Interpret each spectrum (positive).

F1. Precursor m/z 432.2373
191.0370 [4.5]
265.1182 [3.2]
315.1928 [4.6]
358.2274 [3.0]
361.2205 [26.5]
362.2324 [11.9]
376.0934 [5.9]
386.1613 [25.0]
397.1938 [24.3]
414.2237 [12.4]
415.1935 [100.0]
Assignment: Tentative composition C24H34NO6+. This scan alone may not settle the call. Much of the strong signal is not assigned to this ion. RT = 12.6 min

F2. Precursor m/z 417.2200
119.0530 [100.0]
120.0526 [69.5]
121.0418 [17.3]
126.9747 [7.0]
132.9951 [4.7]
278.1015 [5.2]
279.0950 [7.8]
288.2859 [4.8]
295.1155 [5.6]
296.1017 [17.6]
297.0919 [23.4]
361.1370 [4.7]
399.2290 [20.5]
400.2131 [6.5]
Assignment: Tentative composition C23H33N2O3S+. Likely class: Benzene and substituted derivatives. (p = 0.66). RT = 12.1 min.
Assigned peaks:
119.0530: C5H11OS+
121.0418: C3H9N2OS+
132.9951: C4H5O3S+

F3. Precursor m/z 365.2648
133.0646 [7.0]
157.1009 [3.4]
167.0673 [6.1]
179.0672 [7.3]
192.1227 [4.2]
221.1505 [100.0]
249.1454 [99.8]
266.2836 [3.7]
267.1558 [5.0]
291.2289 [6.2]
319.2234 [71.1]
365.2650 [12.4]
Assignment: Neutral losses: C2H6O to 319.2234. No confident formula. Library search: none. RT = 12.9 min

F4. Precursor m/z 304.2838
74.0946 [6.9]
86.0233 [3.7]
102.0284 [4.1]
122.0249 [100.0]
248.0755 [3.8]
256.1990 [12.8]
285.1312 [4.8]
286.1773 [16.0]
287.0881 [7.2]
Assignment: The ion is C17H38NO3+. This scan alone may not settle the call. RT = 12.8 min

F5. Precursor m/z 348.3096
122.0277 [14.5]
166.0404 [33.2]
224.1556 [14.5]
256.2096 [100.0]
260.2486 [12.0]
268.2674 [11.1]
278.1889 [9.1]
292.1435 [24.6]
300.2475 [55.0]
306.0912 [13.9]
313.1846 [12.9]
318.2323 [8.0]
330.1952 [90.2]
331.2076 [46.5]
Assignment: The ion is C19H42NO4+. This scan alone may not settle the call. RT = 12.8 min

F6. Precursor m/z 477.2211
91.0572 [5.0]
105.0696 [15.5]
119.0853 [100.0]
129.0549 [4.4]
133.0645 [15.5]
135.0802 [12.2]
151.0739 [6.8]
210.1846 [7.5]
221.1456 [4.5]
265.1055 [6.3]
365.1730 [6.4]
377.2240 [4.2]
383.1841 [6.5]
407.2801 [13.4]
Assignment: Small ions: 119.0853 C9H11+, 105.0696 C8H9+. No confident formula. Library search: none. RT = 12.4 min

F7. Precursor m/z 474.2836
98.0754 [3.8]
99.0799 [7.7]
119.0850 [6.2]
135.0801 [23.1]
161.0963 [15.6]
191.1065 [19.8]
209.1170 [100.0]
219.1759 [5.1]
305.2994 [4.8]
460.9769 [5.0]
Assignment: Likely formula C27H36O6 ([M+NH4]+, ion C27H40NO6+). Likely class: Benzene and substituted derivatives. (p = 0.86). RT = 13.2 min.
Assigned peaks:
99.0799: C6H11O+
119.0850: C9H11+
135.0801: C9H11O+
161.0963: C11H13O+
191.1065: C12H15O2+
209.1170: C12H17O3+

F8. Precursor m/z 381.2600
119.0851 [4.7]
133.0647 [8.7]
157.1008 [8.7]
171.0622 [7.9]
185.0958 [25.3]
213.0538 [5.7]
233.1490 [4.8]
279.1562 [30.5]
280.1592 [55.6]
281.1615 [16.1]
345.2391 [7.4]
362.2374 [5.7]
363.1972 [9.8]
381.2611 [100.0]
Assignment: Neutral losses: 2 H2O to 345.2391. Small ions: 157.1008 C12H13+, 119.0851 C9H11+. No confident formula. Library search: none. RT = 12.1 min

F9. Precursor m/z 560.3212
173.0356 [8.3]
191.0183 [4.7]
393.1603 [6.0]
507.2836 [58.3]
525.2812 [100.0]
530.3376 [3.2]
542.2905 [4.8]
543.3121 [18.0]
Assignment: Tentative composition C31H46NO8+. This scan alone may not settle the call. (p = 0.71). RT = 12.5 min.
Assigned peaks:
191.0183: C6H7O7+
507.2836: C27H41NO8+•
525.2812: C31H41O7+

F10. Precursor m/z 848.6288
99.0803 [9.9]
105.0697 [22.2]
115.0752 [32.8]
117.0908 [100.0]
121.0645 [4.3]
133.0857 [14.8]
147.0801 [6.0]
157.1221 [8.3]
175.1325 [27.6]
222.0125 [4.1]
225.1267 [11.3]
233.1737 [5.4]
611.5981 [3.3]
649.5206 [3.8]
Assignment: Likely CC(O)COC(C)COC(C)COC(C)COC(C)COC(C)COC(C)COC(C)COC(C)COC(C)COC(C)COC(C)COC(C)COC(C)CO (C42H86O15, [M+NH4]+). (p = 0.72). RT = 12.7 min.
Chance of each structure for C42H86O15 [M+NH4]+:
CC(O)COC(C)COC(C)COC(C)COC(C)COC(C)COC(C)COC(C)COC(C)COC(C)COC(C)COC(C)COC(C)COC(C)CO: 72%
OCCCOCCCOCCCOCCCOCCCOCCCOCCCOCCCOCCCOCCCOCCCOCCCOCCCOCCCO: 5%
not listed: 23%
Assigned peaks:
99.0803: C6H11O+
105.0697: C8H9+
115.0752: C6H11O2+
117.0908: C6H13O2+
121.0645: C8H9O+
133.0857: C6H13O3+
147.0801: C10H11O+
157.1221: C9H17O2+
175.1325: C9H19O3+
225.1267: C16H17O+
233.1737: C12H25O4+

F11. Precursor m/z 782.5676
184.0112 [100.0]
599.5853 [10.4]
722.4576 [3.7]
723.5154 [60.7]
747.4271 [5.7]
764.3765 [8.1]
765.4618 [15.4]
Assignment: Tentative composition C44H81NO8P+. This scan alone may not settle the call. Much of the strong signal is not assigned to this ion. RT = 12.7 min

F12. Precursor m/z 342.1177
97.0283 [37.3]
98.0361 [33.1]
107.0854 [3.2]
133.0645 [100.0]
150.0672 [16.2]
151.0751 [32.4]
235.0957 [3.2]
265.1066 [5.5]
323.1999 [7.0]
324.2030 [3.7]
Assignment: Formula candidates: C15H20NO8+ (80% of fragment height). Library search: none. RT = 12.2 min

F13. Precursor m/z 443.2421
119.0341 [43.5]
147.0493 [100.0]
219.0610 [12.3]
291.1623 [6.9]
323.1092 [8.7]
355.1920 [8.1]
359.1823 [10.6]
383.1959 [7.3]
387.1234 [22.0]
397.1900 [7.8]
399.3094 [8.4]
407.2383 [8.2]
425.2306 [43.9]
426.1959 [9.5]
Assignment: Tentative composition C26H35O6+. This scan alone may not settle the call. Much of the strong signal is not assigned to this ion. RT = 12.3 min

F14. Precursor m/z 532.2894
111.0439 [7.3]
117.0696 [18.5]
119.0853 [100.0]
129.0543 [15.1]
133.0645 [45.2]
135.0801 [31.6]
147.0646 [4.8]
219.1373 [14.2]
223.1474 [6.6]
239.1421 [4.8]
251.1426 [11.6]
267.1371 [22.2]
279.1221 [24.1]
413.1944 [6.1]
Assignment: Small ions: 119.0853 C9H11+, 117.0696 C9H9+. Formula candidates: C29H42NO8+ (98% of fragment height). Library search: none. RT = 11.9 min

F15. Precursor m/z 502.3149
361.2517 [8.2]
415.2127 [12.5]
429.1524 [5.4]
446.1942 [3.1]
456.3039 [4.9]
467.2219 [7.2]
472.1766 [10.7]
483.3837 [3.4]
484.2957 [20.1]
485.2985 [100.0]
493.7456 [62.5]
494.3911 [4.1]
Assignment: Tentative composition C29H44NO6+. This scan alone may not settle the call. Much of the strong signal is not assigned to this ion. RT = 12.1 min

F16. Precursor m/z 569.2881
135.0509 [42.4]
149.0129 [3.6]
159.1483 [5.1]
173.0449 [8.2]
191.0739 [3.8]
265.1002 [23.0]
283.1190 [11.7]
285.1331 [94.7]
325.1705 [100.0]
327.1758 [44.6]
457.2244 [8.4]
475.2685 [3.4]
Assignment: Tentative composition C36H41O6+. Likely class: Benzene and substituted derivatives. This scan alone may not settle the call. (p = 0.81). RT = 12.8 min.
Assigned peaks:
173.0449: C7H9O5+
265.1002: C21H13+
283.1190: C14H19O6+
285.1331: C14H21O6+
327.1758: C24H23O+

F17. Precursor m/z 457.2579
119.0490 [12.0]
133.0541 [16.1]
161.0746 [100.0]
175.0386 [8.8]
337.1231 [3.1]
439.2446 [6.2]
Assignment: Tentative composition C27H37O6+. This scan alone may not settle the call. Much of the strong signal is not assigned to this ion. RT = 13.0 min

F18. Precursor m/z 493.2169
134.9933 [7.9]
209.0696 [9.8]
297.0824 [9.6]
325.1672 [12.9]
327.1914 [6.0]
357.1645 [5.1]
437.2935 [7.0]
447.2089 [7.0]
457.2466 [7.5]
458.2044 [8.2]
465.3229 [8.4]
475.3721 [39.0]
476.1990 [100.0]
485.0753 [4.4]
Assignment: Tentative composition C27H34NaO7+. Another ion of the same compound would help confirm this. Much of the strong signal is not assigned to this ion. RT = 12.5 min

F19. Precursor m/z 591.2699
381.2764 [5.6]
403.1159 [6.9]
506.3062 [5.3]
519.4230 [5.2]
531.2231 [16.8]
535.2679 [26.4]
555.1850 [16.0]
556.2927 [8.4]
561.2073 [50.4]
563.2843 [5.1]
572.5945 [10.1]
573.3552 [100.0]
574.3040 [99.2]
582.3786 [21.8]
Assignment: Tentative composition C36H40NaO6+. Another ion of the same compound would help confirm this. RT = 12.8 min

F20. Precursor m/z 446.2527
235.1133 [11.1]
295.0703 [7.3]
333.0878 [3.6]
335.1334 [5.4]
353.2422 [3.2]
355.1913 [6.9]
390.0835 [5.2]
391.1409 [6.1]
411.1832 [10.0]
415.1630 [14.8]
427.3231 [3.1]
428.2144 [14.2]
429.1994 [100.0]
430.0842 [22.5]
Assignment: Tentative composition C25H36NO6+. This scan alone may not settle the call. Much of the strong signal is not assigned to this ion. RT = 11.8 min

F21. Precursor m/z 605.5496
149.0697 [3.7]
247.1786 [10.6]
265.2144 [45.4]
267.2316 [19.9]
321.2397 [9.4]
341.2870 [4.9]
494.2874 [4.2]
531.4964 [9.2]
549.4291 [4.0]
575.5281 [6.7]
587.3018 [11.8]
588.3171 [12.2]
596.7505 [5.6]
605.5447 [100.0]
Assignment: Likely formula C39H74O5 ([M+H-H2O]+, ion C39H73O4+). Likely class: Glycerolipids. This scan alone may not settle the call. (p = 0.86). RT = 12.3 min.
Assigned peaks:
265.2144: C17H29O2+
267.2316: C17H31O2+
321.2397: C20H33O3+
605.5447: precursor

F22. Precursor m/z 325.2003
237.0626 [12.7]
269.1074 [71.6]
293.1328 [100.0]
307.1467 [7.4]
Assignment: Tentative composition C18H29O5+. This scan alone may not settle the call. Much of the strong signal is not assigned to this ion. RT = 11.8 min

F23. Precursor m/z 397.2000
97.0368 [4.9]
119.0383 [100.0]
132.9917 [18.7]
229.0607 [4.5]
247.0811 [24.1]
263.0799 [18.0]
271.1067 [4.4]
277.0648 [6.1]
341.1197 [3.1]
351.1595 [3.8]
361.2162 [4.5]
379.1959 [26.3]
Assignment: Tentative composition C22H26FN4O2+. This scan alone may not settle the call. (p = 0.56). RT = 12.2 min.
Assigned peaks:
263.0799: C16H11N2O2+

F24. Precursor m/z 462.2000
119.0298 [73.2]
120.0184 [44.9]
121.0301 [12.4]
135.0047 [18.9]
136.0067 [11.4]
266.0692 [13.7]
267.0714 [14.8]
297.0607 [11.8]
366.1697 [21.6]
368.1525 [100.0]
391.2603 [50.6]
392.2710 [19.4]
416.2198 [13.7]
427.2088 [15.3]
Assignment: Tentative composition C26H28N3O5+. This scan alone may not settle the call. RT = 12.9 min

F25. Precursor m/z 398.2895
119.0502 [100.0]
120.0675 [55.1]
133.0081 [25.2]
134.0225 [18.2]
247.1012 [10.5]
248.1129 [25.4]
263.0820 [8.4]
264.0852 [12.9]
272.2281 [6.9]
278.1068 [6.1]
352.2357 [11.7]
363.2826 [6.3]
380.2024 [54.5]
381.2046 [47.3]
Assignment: Tentative composition C22H40NO5+. This scan alone may not settle the call. Much of the strong signal is not assigned to this ion. RT = 12.0 min

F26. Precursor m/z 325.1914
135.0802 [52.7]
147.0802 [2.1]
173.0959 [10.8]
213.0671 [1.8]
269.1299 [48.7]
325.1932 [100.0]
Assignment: Neutral losses: C4H8 to 269.1299. Formula candidates: C20H25N2O2+ (96% of fragment height). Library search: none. RT = 12.9 min

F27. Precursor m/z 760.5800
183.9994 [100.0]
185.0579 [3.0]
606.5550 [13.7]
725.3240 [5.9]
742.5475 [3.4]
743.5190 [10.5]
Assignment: Tentatively the lipid PC 34:1 (C42H83NO8P, [M]+). (p = 0.52). RT = 12.5 min.
Assigned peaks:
183.9994: C3H7NO6P+
606.5550: C35H77NO4P+

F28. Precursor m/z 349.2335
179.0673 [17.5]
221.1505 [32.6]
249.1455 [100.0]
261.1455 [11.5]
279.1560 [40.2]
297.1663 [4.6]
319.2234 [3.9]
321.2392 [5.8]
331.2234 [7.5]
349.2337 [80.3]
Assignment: Formula candidates: C16H33N2O6+ (85% of fragment height); C19H34NaO4+ (95% of fragment height). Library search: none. RT = 12.4 min

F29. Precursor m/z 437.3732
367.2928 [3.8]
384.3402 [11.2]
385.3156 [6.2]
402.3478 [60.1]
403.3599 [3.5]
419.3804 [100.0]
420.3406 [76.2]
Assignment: Tentative composition C26H49N2O3+. This scan alone may not settle the call. Much of the strong signal is not assigned to this ion. RT = 13.1 min

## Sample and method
Organism: Homo sapiens
Instrument: LTQ Orbitrap Velos
Preparation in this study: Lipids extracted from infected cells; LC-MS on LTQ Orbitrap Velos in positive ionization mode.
Time: 12 h post-infection
Method: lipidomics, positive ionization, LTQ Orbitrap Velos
Material: cells
Dose: MOI 5
Strain: 2B4
Treatment: icSARS-CoV infection
Study: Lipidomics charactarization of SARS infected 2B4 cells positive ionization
Keywords: proteomics
Accession: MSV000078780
